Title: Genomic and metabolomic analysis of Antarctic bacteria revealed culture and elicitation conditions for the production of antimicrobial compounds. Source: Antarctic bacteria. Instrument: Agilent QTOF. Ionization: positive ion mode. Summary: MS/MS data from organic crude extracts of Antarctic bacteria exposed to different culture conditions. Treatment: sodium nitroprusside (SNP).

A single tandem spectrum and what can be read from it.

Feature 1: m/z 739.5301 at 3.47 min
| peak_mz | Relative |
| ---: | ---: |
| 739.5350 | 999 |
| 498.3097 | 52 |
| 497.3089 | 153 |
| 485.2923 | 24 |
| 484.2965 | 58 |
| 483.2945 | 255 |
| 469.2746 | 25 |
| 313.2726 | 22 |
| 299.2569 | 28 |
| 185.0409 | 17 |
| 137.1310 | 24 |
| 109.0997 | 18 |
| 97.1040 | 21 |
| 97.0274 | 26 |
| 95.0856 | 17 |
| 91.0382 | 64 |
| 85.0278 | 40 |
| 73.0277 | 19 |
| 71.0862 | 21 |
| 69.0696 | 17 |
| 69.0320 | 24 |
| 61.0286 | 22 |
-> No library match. Formula: undetermined. Fragments with one fitting formula: 95.0856 C7H11+, 91.0382 C3H7O3+, 73.0277 C3H5O2+, 71.0862 C5H11+, 69.0696 C5H9+, 61.0286 C2H5O2+.
